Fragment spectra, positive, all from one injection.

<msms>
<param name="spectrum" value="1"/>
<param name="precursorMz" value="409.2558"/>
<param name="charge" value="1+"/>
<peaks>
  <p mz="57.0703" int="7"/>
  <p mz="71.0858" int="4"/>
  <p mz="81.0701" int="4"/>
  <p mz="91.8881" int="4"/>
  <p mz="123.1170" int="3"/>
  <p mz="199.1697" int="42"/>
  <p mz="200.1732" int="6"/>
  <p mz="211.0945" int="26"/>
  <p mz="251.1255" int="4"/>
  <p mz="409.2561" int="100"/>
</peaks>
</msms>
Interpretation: Best ion formula, uncertain: C21H38NaO6+. This ion alone may not settle the call. RT 359 s.

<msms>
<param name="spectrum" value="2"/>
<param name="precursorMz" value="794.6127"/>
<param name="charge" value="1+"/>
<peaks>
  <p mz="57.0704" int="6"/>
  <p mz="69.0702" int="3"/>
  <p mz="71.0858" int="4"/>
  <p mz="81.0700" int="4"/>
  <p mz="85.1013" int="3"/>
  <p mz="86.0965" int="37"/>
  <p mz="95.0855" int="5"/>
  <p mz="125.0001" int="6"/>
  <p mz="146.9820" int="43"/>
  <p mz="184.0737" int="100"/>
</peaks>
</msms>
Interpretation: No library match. Formula: undetermined. By mass alone: 95.0855 C7H11+, 86.0965 C5H12N+, 57.0704 C4H9+. RT 440 s.

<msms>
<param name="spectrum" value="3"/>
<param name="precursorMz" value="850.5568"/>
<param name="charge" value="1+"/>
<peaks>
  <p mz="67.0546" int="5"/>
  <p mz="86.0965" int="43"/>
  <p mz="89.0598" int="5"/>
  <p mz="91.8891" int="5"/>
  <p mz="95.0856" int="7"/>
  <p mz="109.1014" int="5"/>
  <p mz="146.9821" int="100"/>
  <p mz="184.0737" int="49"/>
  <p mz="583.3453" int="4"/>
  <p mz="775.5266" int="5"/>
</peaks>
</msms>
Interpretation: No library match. Formula: undetermined. By mass alone: 109.1014 C8H13+, 95.0856 C7H11+, 86.0965 C5H12N+, 67.0546 C5H7+. RT 387 s.

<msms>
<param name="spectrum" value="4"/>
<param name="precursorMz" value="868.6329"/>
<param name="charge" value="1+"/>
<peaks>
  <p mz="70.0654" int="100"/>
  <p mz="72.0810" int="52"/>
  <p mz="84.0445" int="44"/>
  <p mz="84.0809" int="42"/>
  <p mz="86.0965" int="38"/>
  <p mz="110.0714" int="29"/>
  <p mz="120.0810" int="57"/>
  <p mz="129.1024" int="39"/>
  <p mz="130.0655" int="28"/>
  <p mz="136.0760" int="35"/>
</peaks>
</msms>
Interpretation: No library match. Formula: undetermined. By mass alone: 136.0760 C8H10NO+, 129.1024 C6H13N2O+, 120.0810 C8H10N+, 86.0965 C5H12N+, 84.0809 C5H10N+, 84.0445 C4H6NO+, 72.0810 C4H10N+, 70.0654 C4H8N+. Commonly read as 136.0760 (tyrosine immonium), 120.0810 (phenylalanine immonium), 86.0965 (leucine or isoleucine immonium), though other structures fit. RT 507 s.

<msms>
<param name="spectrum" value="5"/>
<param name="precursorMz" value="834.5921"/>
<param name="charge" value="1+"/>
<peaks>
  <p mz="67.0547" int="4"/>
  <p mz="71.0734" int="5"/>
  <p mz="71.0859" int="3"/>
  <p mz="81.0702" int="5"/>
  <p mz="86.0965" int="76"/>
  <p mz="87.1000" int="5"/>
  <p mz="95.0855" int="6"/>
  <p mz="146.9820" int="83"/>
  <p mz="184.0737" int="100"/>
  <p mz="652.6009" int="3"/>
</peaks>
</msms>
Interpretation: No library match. Formula: undetermined. By mass alone: 95.0855 C7H11+, 86.0965 C5H12N+. RT 360 s.

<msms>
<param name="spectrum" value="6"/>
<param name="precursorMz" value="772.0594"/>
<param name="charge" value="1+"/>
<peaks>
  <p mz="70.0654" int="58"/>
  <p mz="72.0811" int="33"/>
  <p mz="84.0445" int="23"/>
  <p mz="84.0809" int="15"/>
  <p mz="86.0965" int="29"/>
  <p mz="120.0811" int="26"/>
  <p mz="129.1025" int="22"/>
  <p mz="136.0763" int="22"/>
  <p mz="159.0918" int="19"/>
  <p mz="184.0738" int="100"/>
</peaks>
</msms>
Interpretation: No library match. Formula: undetermined. By mass alone: 159.0918 C10H11N2+, 136.0763 C8H10NO+, 129.1025 C6H13N2O+, 120.0811 C8H10N+, 86.0965 C5H12N+, 84.0445 C4H6NO+, 72.0811 C4H10N+, 70.0654 C4H8N+. Commonly read as 159.0918 (tryptophan immonium), 136.0763 (tyrosine immonium), 120.0811 (phenylalanine immonium), though other structures fit. RT 507 s.

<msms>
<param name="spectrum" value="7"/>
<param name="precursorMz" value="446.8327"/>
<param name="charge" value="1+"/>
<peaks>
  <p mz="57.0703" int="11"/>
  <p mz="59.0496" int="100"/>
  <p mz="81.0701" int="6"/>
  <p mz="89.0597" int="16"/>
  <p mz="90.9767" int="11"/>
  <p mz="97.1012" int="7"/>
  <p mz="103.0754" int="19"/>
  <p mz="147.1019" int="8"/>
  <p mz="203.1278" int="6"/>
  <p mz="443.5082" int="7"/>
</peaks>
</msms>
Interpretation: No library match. Formula: undetermined. By mass alone: 147.1019 C7H15O3+, 103.0754 C5H11O2+, 97.1012 C7H13+, 89.0597 C4H9O2+, 81.0701 C6H9+, 59.0496 C3H7O+, 57.0703 C4H9+. Commonly read as 89.0597 (polyethylene glycol unit), though other structures fit. RT 339 s.

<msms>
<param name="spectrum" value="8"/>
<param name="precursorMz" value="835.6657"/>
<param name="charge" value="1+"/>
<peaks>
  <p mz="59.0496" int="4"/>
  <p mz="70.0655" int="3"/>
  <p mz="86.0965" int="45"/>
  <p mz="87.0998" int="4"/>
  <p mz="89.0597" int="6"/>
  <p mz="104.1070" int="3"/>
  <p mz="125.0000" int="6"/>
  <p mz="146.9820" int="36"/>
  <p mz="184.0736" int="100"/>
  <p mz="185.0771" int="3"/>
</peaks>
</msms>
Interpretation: Main product ions: 146.9820 C2H5NaO4P+, 86.0965 C5H12N+, 59.0496 C3H7O+. Best ion formula, uncertain: C47H93N2NaO6P+. RT 344 s.

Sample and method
Source: Homo sapiens
Mass spectrometer: Q Exactive
Study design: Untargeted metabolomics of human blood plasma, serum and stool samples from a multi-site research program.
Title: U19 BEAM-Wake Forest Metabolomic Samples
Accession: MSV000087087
